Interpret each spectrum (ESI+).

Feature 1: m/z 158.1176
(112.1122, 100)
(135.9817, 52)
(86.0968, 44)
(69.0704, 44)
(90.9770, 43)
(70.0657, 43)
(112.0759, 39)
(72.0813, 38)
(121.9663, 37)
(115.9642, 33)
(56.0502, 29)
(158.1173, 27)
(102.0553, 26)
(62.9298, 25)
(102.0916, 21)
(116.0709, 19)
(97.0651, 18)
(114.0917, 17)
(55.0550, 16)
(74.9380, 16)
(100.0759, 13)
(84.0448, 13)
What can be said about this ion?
Ion C8H16NO2+, likely [M+H]+ of C8H15NO2; structure open. Eluted at 3.3 min.
Fragment ions: 55.0550 C4H7+; 56.0502 C3H6N+; 69.0704 C5H9+ (C3H7NO2 lost); 70.0657 C4H8N+ (C4H8O2 lost); 72.0813 C4H10N+ (C4H6O2 lost); 84.0448 C4H6NO+ (C4H10O lost); 86.0968 C5H12N+ (C3H4O2 lost); 97.0651 C6H9O+ (C2H7NO lost); 100.0759 C5H10NO+ (C3H6O lost); 102.0553 C4H8NO2+ (C4H8 lost); 102.0916 C5H12NO+ (C3H4O lost); 112.0759 C6H10NO+ (C2H6O lost); 112.1122 C7H14N+ (CH2O2 lost); 114.0917 C6H12NO+ (C2H4O lost); 116.0709 C5H10NO2+ (C3H6 lost); 158.1173 C8H16NO2+ precursor

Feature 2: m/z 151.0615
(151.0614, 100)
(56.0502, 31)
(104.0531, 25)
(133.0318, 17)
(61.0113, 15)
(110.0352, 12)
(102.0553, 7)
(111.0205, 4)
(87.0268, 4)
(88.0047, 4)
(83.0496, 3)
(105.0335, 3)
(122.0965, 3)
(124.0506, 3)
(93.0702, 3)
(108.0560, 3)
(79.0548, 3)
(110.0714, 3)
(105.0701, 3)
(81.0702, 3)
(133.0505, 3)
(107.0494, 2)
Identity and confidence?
Best ion formula, uncertain: C6H7N4O+. Eluted at 3.3 min.

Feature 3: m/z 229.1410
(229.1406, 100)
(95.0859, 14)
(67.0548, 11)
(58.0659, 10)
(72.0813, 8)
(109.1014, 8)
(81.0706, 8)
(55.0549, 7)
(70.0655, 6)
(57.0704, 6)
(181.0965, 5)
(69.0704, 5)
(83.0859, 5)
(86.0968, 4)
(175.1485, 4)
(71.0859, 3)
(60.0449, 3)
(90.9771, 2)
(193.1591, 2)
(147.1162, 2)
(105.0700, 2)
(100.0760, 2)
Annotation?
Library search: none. No confident formula. Small ions: 86.0968 C5H12N+, 72.0813 C4H10N+, 71.0859 C5H11+, 70.0655 C4H8N+, 57.0704 C4H9+. Eluted at 3.3 min.

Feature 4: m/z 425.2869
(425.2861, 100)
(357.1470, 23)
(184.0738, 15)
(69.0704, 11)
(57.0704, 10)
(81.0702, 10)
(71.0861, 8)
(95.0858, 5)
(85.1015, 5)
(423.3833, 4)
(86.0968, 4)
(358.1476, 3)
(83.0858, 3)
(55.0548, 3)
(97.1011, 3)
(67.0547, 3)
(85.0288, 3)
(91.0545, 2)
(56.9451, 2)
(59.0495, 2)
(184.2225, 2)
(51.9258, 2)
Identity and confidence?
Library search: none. No confident formula. Small ions: 97.1011 C7H13+, 95.0858 C7H11+, 91.0545 C7H7+, 86.0968 C5H12N+, 85.1015 C6H13+, 85.0288 C4H5O2+, 83.0858 C6H11+, 81.0702 C6H9+, 71.0861 C5H11+, 69.0704 C5H9+, 67.0547 C5H7+, 59.0495 C3H7O+, 57.0704 C4H9+, 55.0548 C4H7+. Eluted at 3.3 min.

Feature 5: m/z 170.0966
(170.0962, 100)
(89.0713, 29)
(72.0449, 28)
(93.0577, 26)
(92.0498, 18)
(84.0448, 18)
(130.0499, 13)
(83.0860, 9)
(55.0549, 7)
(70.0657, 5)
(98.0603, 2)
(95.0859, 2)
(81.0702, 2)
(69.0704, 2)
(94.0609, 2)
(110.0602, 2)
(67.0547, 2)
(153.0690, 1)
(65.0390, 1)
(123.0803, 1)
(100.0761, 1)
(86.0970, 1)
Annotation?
Ion formula C12H12N+; adduct and structure open. Eluted at 3.4 min.

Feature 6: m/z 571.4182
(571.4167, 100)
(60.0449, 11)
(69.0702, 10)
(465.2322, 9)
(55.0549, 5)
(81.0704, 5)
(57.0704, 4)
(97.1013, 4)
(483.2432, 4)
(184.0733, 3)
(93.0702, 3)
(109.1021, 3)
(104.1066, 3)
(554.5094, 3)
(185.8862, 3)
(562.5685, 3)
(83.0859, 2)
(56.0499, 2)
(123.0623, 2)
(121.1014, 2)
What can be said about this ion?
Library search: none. No confident formula. Small ions: 121.1014 C9H13+, 97.1013 C7H13+, 93.0702 C7H9+, 83.0859 C6H11+, 81.0704 C6H9+, 69.0702 C5H9+, 60.0449 C2H6NO+, 57.0704 C4H9+, 56.0499 C3H6N+, 55.0549 C4H7+. Eluted at 3.5 min.

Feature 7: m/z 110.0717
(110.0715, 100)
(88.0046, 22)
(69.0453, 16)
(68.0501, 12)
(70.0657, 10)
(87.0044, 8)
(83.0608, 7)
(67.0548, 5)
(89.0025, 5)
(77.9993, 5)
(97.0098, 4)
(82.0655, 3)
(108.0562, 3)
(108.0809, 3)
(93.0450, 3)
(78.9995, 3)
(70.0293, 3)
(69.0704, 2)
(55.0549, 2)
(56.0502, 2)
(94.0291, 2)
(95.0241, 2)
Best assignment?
Ion formula C5H8N3+; adduct and structure open. Eluted at 3.5 min.

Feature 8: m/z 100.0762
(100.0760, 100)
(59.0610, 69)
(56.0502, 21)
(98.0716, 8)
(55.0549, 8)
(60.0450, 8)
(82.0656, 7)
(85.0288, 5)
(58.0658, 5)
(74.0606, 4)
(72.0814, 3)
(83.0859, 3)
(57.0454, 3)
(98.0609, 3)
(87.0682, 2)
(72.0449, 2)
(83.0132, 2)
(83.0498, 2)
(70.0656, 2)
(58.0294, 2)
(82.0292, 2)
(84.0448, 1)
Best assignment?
Ion formula C5H10NO+; adduct and structure open. Eluted at 3.5 min.

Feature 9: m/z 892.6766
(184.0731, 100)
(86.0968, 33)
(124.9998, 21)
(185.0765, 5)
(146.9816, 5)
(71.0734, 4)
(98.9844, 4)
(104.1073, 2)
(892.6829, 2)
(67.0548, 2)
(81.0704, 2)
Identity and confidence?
Best ion formula, uncertain: C50H96NNaO8P+. Eluted at 3.6 min.
Fragment ions: 86.0968 C5H12N+; 146.9816 C2H5NaO4P+; 892.6829 C50H96NNaO8P+ precursor

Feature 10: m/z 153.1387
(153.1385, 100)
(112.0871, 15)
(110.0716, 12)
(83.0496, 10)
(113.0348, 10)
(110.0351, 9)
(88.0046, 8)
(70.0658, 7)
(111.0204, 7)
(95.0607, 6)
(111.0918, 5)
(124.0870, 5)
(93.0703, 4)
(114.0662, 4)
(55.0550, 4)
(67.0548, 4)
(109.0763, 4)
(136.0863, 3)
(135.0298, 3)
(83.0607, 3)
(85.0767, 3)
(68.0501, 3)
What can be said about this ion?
Ion formula C9H17N2+; adduct and structure open. This ion alone may not settle the call. Eluted at 3.7 min.

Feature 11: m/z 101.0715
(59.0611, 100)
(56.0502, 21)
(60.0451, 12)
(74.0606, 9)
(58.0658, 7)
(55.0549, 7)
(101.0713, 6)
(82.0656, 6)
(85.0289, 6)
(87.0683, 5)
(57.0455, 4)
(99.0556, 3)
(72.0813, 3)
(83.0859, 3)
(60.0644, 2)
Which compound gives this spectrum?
Ion C4H9N2O+, likely [M+H]+ of C4H8N2O; structure open. Eluted at 3.7 min.
Fragment ions: 56.0502 C3H6N+ (CH3NO lost); 58.0658 C3H8N+ (HNCO lost); 59.0611 C2H7N2+ (C2H2O lost); 60.0451 C2H6NO+ (C2H3N lost); 74.0606 C3H8NO+ (HCN lost); 101.0713 C4H9N2O+ precursor

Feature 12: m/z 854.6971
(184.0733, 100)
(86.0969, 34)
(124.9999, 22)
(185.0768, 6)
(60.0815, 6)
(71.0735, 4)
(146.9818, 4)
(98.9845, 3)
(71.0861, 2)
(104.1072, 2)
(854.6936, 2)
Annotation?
Ion C50H97NO7P+, likely [M+H]+ of C50H96NO7P; structure open. Class: Glycerophospholipids. Eluted at 3.7 min.
Fragment ions: 60.0815 C3H10N+; 86.0969 C5H12N+; 124.9999 C2H6O4P+; 184.0733 C5H15NO4P+; 854.6936 C50H97NO7P+ precursor

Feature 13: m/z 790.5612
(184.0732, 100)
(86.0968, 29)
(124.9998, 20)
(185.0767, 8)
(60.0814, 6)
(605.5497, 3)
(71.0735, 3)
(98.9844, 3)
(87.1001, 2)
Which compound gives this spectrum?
Tentatively the lipid PC 34:2;O2 (C42H80NO10P, [M+H]+). Eluted at 3.8 min.
Fragment ions: 60.0814 C3H10N+; 86.0968 C5H12N+; 124.9998 C2H6O4P+; 184.0732 C5H15NO4P+

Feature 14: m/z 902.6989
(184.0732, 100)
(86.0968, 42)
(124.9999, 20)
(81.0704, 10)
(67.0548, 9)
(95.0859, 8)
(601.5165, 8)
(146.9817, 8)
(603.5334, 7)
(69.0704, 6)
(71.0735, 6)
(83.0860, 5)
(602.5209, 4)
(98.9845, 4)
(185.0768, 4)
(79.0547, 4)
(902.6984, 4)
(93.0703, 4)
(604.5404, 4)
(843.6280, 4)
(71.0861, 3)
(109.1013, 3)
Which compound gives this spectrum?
Ion C54H97NO7P+, likely [M+H]+ of C54H96NO7P; structure open. A better scan would help confirm this. Eluted at 3.9 min.
Fragment ions: 67.0548 C5H7+; 69.0704 C5H9+; 81.0704 C6H9+; 83.0860 C6H11+; 86.0968 C5H12N+; 95.0859 C7H11+; 98.9845 H4O4P+; 124.9999 C2H6O4P+; 184.0732 C5H15NO4P+; 902.6984 C54H97NO7P+ precursor

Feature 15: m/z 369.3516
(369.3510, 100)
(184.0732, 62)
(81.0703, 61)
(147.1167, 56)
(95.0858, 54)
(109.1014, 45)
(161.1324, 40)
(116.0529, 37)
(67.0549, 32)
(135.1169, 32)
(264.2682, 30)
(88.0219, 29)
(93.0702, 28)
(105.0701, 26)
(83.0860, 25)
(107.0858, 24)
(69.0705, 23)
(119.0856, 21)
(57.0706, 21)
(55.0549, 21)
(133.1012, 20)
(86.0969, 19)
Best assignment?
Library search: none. No confident formula. Small ions: 161.1324 C12H17+, 147.1167 C11H15+, 135.1169 C10H15+, 133.1012 C10H13+, 119.0856 C9H11+, 109.1014 C8H13+, 107.0858 C8H11+, 105.0701 C8H9+, 95.0858 C7H11+, 93.0702 C7H9+, 86.0969 C5H12N+, 83.0860 C6H11+, 81.0703 C6H9+, 69.0705 C5H9+, 67.0549 C5H7+. Eluted at 3.9 min.

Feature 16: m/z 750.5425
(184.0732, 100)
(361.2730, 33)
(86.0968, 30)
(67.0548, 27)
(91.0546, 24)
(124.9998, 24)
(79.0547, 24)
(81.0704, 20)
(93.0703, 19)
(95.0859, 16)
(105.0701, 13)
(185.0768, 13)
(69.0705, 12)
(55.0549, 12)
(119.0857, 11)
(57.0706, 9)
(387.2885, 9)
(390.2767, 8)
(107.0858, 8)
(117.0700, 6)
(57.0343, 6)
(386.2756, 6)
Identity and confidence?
Best ion formula, uncertain: C41H78NNaO7P+. Class: Glycerophospholipids. This ion alone may not settle the call. Eluted at 3.9 min.
Fragment ions: 55.0549 C4H7+; 57.0343 C3H5O+; 57.0706 C4H9+; 67.0548 C5H7+; 69.0705 C5H9+; 79.0547 C6H7+; 81.0704 C6H9+; 86.0968 C5H12N+; 91.0546 C7H7+; 93.0703 C7H9+; 95.0859 C7H11+; 105.0701 C8H9+; 107.0858 C8H11+; 117.0700 C9H9+; 119.0857 C9H11+; 361.2730 C21H38NaO3+; 387.2885 C23H40NaO3+

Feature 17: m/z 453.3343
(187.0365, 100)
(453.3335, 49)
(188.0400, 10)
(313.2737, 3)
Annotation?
Best ion formula, uncertain: C28H46NaO3+. This ion alone may not settle the call. Eluted at 3.9 min.
Fragment ions: 187.0365 C9H8NaO3+; 453.3335 C28H46NaO3+ precursor

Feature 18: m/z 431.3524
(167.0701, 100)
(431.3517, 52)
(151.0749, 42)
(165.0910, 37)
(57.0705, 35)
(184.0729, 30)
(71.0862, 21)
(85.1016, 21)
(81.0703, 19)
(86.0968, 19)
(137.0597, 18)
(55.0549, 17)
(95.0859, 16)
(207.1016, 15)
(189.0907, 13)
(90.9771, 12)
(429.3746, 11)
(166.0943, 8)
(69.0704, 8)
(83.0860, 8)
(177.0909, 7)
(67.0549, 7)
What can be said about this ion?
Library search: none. No confident formula. Small ions: 95.0859 C7H11+, 86.0968 C5H12N+, 85.1016 C6H13+, 83.0860 C6H11+, 81.0703 C6H9+, 71.0862 C5H11+, 69.0704 C5H9+, 67.0549 C5H7+, 57.0705 C4H9+, 55.0549 C4H7+. Eluted at 3.9 min.

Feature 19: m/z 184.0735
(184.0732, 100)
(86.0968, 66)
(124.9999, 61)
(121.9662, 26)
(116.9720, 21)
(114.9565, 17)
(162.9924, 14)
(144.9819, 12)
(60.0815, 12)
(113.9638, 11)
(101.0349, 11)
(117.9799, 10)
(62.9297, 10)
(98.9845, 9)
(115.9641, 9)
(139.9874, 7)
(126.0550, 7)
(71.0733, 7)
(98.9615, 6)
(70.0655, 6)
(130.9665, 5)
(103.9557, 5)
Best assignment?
Ion formula C5H15NO4P+; adduct and structure open. May be an in-source fragment. Eluted at 3.9 min.

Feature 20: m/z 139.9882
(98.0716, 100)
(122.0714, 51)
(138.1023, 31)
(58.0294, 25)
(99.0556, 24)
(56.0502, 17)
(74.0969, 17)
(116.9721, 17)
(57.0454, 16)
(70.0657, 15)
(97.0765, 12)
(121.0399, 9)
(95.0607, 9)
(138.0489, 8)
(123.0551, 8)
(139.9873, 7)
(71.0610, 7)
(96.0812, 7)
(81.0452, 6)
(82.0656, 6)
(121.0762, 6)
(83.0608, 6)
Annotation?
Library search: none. No confident formula. Eluted at 3.9 min.

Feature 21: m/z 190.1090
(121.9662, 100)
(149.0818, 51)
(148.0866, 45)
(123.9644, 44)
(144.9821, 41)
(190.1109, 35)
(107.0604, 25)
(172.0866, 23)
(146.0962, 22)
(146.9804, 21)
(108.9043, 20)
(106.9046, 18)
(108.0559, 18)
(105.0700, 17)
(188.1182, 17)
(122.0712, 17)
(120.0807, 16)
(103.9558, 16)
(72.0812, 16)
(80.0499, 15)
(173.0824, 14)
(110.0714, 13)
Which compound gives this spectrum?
Ion formula C9H12N5+; adduct and structure open. Eluted at 3.9 min.

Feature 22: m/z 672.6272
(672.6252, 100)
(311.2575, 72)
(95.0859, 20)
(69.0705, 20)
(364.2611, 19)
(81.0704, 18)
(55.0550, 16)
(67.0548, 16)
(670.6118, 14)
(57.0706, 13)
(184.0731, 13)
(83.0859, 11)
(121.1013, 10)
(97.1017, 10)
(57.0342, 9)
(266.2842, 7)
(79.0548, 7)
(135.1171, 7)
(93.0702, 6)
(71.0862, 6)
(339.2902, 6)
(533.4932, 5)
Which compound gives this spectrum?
Tentatively the lipid Cer 42:1;O2 (C42H83NO3, [M+Na]+). Eluted at 4.0 min.
Fragment ions: 55.0550 C4H7+; 57.0342 C3H5O+; 57.0706 C4H9+; 67.0548 C5H7+; 69.0705 C5H9+; 71.0862 C5H11+; 79.0548 C6H7+; 81.0704 C6H9+; 83.0859 C6H11+; 93.0702 C7H9+; 95.0859 C7H11+; 97.1017 C7H13+; 121.1013 C9H13+; 135.1171 C10H15+; 266.2842 C18H36N+; 311.2575 C17H36NaO3+; 339.2902 C21H39O3+; 672.6252 C42H83NNaO3+ precursor

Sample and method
Mass spectrometer: Q Exactive Plus
Method: C8 reverse phase, positive mode ddMS2, Q Exactive Plus
Run type: blank
Study: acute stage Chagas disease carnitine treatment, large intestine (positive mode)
